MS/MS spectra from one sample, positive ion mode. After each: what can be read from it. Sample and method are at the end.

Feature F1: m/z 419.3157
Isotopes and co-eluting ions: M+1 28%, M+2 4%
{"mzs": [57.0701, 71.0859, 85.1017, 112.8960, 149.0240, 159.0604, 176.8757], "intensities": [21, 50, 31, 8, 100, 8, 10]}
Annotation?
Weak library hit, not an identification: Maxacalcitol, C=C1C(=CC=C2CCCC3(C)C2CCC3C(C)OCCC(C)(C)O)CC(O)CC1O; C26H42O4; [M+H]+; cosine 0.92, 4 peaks. Formula candidates: C26H43O4+ (score 0.87, explains 76%). Under C26H43O4+: peaks explained: 149.0240 C8H5O3+, 85.1017 C6H13+, 71.0859 C5H11+, 57.0701 C4H9+. RT = 9.6 min Collision energy 35.

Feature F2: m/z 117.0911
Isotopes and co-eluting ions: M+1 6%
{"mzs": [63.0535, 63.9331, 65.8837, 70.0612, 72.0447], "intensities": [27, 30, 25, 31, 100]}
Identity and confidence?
The ion is C6H13O2+. Possibly formed in the source. Some main peaks are unassigned, so the spectrum may be mixed. RT = 9.6 min Collision energy 35.

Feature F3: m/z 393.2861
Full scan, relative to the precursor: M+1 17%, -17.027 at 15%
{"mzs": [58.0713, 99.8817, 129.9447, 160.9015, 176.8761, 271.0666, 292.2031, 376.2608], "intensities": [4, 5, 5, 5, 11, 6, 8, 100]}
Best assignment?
Tentatively CC(C)(C)C(=O)Nc1cc(NC(=O)C(C)(C)C)cc(NC(=O)C(C)(C)C)c1 (C21H33N3O3, [M+NH4]+). Class: Benzene and substituted derivatives. This scan alone may not settle the call. Estimated probability 0.56. RT = 9.6 min Collision energy 35.
Annotated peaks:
- m/z 376.2608 C21H34N3O3+
- m/z 292.2031 C16H26N3O2+
Ranked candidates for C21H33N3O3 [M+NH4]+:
- 0.56 CC(C)(C)C(=O)Nc1cc(NC(=O)C(C)(C)C)cc(NC(=O)C(C)(C)C)c1
- 0.44 none of these

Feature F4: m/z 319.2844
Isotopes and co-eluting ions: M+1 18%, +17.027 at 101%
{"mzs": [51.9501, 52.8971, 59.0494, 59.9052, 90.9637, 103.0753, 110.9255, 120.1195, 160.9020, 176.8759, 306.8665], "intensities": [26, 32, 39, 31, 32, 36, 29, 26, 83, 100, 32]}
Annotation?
Best ion formula, uncertain: C18H39O4+. This ion alone may not settle the call. Some main peaks are unassigned, so the spectrum may be mixed. RT = 9.6 min Collision energy 35.

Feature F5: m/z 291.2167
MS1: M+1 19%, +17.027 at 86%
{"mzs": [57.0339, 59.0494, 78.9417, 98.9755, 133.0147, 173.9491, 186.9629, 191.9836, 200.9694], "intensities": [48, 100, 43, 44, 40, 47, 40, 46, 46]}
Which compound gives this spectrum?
Best ion formula, uncertain: C15H31O5+. This scan alone may not settle the call. Some main peaks are unassigned, so the spectrum may be mixed. RT = 9.6 min Collision energy 35.

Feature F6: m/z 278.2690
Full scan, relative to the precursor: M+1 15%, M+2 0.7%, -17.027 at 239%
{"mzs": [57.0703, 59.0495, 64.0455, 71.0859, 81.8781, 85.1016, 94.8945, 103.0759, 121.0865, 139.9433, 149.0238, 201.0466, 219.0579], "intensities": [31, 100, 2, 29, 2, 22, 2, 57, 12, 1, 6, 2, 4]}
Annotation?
[M+NH4]+ of C15H32O3; a weak lead is 1-[2-(2-methoxyethoxy)ethoxy]decane, CCCCCCCCCCOCCOCCOC or something close to it. Estimated probability 0.52. RT = 9.6 min Collision energy 35.
Annotated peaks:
- m/z 121.0865 C5H13O3+
- m/z 103.0759 C5H11O2+
- m/z 85.1016 C6H13+
- m/z 71.0859 C5H11+
- m/z 59.0495 C3H7O+
- m/z 57.0703 C4H9+
Ranked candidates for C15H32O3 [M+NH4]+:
- 0.52 1-[2-(2-methoxyethoxy)ethoxy]decane, CCCCCCCCCCOCCOCCOC
- 0.04 2-(1-decoxypropan-2-yloxy)ethanol, CCCCCCCCCCOCC(C)OCCO
- 0.44 none of these

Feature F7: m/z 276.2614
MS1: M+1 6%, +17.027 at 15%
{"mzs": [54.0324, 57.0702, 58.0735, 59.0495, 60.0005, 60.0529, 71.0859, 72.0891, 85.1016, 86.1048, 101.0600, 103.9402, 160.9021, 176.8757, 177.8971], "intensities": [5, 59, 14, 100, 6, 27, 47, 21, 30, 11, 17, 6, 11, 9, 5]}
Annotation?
C16H35O3+; most likely C16H34O3 as [M+H]+. No structure assigned. The selected precursor is its M+1 isotope peak. Estimated probability 0.92. RT = 9.6 min Collision energy 35.

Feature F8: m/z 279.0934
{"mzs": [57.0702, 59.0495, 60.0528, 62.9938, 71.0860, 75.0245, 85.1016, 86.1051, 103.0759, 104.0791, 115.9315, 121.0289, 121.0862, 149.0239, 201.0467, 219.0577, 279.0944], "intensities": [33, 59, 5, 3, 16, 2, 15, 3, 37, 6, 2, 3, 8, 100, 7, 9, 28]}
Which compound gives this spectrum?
Best ion formula, uncertain: C18H16OP+. The spectrum may be mixed. RT = 9.6 min Collision energy 35.

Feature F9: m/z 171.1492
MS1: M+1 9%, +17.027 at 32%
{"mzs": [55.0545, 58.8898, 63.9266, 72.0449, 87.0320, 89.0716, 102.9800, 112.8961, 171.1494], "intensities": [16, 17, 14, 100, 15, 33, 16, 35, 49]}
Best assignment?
Tentatively 3-Cyclohexyl-1,1-dimethylurea, CN(C)C(=O)NC1CCCCC1 (C9H18N2O, [M+H]+). This scan alone may not settle the call. Estimated probability 0.56. RT = 9.6 min Collision energy 35.
Annotated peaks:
- m/z 171.1494 precursor
- m/z 89.0716 C3H9N2O+
- m/z 72.0449 C3H6NO+
- m/z 55.0545 C4H7+
Ranked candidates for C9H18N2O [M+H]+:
- 0.56 3-Cyclohexyl-1,1-dimethylurea, CN(C)C(=O)NC1CCCCC1
- 0.04 N,N,4,4,6-pentamethyl-5,6-dihydro-1,3-oxazin-2-amine, CC1CC(C)(C)N=C(N(C)C)O1
- 0.40 none of these

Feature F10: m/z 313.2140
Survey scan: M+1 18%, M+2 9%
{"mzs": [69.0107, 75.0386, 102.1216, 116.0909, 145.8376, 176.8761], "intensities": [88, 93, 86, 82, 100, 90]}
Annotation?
The ion is C16H34KO3+. This ion alone may not settle the call. Some main peaks are unassigned, so the spectrum may be mixed. RT = 9.6 min Collision energy 35.

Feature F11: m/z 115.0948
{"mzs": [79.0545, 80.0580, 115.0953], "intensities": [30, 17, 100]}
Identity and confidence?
The ion is C6H12NO+. The selected precursor is its M+1 isotope peak. Estimated probability 0.98. The spectrum may be mixed. RT = 9.6 min Collision energy 35.

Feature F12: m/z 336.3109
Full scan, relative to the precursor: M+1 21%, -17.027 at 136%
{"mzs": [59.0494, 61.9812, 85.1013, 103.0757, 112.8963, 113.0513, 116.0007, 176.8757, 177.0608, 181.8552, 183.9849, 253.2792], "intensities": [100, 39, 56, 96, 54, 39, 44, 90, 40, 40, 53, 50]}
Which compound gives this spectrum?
Best ion formula, uncertain: C18H42NO4+. This scan alone may not settle the call. Some main peaks are unassigned, so the spectrum may be mixed. RT = 9.6 min Collision energy 35.

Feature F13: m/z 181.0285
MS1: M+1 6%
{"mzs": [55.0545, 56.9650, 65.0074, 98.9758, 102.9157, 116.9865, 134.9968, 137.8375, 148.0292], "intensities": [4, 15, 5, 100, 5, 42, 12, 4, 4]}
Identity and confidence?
Reads as inorganic or metal-containing ion. Estimated probability 0.80. RT = 9.6 min Collision energy 35.

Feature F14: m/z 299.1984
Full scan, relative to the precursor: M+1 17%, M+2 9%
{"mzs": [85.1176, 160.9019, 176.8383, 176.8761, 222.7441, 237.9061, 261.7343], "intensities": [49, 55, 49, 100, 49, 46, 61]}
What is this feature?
The ion is C18H28NaO2+. This ion alone may not settle the call. Some main peaks are unassigned, so the spectrum may be mixed. RT = 9.6 min Collision energy 35.

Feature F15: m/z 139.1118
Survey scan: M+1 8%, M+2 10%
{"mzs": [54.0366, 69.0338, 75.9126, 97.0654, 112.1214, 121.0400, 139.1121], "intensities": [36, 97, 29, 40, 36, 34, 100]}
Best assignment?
[M+H]+ of C9H14O; a weak lead is Isophorone, CC1=CC(=O)CC(C)(C)C1 or something close to it. Estimated probability 0.53. RT = 9.6 min Collision energy 35.
Annotated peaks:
- m/z 139.1121 precursor
- m/z 97.0654 C6H9O+
- m/z 69.0338 C4H5O+
Ranked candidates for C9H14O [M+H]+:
- 0.25 Isophorone, CC1=CC(=O)CC(C)(C)C1
- 0.75 none of these

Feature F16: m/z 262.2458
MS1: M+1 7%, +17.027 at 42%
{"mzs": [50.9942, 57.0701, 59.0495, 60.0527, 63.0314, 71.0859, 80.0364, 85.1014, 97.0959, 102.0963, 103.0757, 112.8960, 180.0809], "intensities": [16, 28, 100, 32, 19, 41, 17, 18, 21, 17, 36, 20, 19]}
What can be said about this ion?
C15H33O3+; most likely C15H32O3 as [M+H]+. No structure assigned. The selected precursor is its M+1 isotope peak. Estimated probability 0.90. RT = 9.6 min Collision energy 35.

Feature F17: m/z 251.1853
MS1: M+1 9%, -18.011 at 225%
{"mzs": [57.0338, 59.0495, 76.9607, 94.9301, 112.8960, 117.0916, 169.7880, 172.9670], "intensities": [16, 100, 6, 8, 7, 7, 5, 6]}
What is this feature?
[M+H]+ of C12H26O5; a weak lead is Tetrapropylene glycol, CC(O)COC(C)COC(C)COC(C)CO or something close to it. Estimated probability 0.51. RT = 9.6 min Collision energy 35.
Annotated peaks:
- m/z 117.0916 C6H13O2+
- m/z 59.0495 C3H7O+
- m/z 57.0338 C3H5O+
Ranked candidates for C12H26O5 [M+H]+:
- 0.32 Tetrapropylene glycol, CC(O)COC(C)COC(C)COC(C)CO
- 0.07 CC(O)COCC(C)OC(C)COCC(C)O
- 0.06 1-[2-[2-(2-hydroxypropoxy)propoxy]propoxy]propan-2-ol, CC(O)COCC(C)OCC(C)OCC(C)O
- 0.04 3-[3-[3-(3-hydroxypropoxy)propoxy]propoxy]propan-1-ol, OCCCOCCCOCCCOCCCO
- 0.51 none of these

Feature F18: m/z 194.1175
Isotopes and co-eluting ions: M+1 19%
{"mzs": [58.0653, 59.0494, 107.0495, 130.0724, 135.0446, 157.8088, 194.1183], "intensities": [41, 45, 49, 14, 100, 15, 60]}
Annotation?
[M]+ of C11H16NO2; a weak lead is (4-carboxyphenyl)methyl-trimethylazanium, C[N+](C)(C)Cc1ccc(C(=O)O)cc1 or something close to it. Estimated probability 0.51. RT = 9.6 min Collision energy 35.
Annotated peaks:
- m/z 194.1183 precursor
- m/z 135.0446 C8H7O2+
- m/z 107.0495 C7H7O+
- m/z 59.0494 C3H7O+
- m/z 58.0653 C3H8N+
Ranked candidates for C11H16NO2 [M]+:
- 0.33 (4-carboxyphenyl)methyl-trimethylazanium, C[N+](C)(C)Cc1ccc(C(=O)O)cc1
- 0.06 (3-carboxyphenyl)methyl-trimethylazanium, C[N+](C)(C)Cc1cccc(C(=O)O)c1
- 0.61 none of these

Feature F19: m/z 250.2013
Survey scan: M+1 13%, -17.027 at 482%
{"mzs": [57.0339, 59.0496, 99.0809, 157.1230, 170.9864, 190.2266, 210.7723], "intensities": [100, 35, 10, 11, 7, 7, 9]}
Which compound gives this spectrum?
Best ion formula, uncertain: C12H28NO4+. Estimated probability 0.67. RT = 9.7 min Collision energy 35.
Annotated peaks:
- m/z 157.1230 C9H17O2+
- m/z 99.0809 C6H11O+
- m/z 59.0496 C3H7O+
- m/z 57.0339 C3H5O+
Ranked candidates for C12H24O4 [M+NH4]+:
- 0.31 C=CCOCC(C)OCC(C)OCC(C)O
- 0.05 2-[2-(2-prop-2-enoxypropoxy)propoxy]propan-1-ol, C=CCOC(C)COC(C)COC(C)CO
- 0.64 none of these

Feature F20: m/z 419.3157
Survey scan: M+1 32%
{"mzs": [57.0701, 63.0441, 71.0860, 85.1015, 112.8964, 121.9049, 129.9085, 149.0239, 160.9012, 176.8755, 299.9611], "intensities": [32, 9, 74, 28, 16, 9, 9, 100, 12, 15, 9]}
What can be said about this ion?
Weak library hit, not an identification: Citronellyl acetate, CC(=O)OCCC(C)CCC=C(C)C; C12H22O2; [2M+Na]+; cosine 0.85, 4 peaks. Formula candidates: C26H43O4+ (score 0.79, explains 61%). Under C26H43O4+: fragments: 149.0239 C8H5O3+, 85.1015 C6H13+, 71.0860 C5H11+, 63.0441 C2H7O2+, 57.0701 C4H9+. RT = 9.7 min Collision energy 35.

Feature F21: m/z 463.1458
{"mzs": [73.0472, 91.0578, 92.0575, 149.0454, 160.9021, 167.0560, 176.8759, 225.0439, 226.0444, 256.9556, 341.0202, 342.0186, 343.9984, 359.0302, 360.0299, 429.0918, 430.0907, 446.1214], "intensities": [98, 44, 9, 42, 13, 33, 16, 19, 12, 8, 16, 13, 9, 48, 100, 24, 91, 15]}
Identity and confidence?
Reads as siloxane background ion. Estimated probability 0.95. RT = 9.7 min Collision energy 35.

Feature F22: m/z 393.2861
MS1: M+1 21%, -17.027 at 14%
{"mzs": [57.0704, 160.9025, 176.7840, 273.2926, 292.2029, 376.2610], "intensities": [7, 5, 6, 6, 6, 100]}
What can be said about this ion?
The ion is C21H37N4O3+. This scan alone may not settle the call. Estimated probability 0.91. RT = 9.7 min Collision energy 35.
Annotated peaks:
- m/z 376.2610 C21H34N3O3+
- m/z 292.2029 C16H26N3O2+
- m/z 57.0704 C4H9+

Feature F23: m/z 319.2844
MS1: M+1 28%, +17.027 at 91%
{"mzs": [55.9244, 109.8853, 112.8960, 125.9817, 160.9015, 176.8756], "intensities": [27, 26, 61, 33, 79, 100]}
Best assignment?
Best ion formula, uncertain: C18H39O4+. This ion alone may not settle the call. Some main peaks are unassigned, so the spectrum may be mixed. RT = 9.7 min Collision energy 35.

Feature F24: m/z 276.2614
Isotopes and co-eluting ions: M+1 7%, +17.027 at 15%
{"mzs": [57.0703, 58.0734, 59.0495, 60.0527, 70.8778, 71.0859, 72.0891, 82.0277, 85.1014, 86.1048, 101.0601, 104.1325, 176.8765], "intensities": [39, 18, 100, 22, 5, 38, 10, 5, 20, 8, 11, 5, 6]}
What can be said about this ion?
C16H35O3+; most likely C16H34O3 as [M+H]+. No structure assigned. The selected precursor is its M+1 isotope peak. Estimated probability 0.92. RT = 9.7 min Collision energy 35.

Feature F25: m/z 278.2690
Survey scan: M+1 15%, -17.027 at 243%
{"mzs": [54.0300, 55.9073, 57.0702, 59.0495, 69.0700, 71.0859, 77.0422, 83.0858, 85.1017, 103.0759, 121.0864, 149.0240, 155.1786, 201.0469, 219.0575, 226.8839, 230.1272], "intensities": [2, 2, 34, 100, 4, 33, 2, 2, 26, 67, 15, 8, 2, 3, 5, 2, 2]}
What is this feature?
[M+NH4]+ of C15H32O3; a weak lead is 1-[2-(2-methoxyethoxy)ethoxy]decane, CCCCCCCCCCOCCOCCOC or something close to it. Estimated probability 0.52. RT = 9.7 min Collision energy 35.
Annotated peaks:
- m/z 121.0864 C5H13O3+
- m/z 103.0759 C5H11O2+
- m/z 85.1017 C6H13+
- m/z 71.0859 C5H11+
- m/z 59.0495 C3H7O+
- m/z 57.0702 C4H9+
Ranked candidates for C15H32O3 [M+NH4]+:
- 0.52 1-[2-(2-methoxyethoxy)ethoxy]decane, CCCCCCCCCCOCCOCCOC
- 0.04 2-(1-decoxypropan-2-yloxy)ethanol, CCCCCCCCCCOCC(C)OCCO
- 0.44 none of these

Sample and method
Source: Vibrio cholerae
Mass spectrometer: Thermo Fusion Orbitrap
Material: bacterial cells
Method: hilic pos
Strain: N16961 background
Sample: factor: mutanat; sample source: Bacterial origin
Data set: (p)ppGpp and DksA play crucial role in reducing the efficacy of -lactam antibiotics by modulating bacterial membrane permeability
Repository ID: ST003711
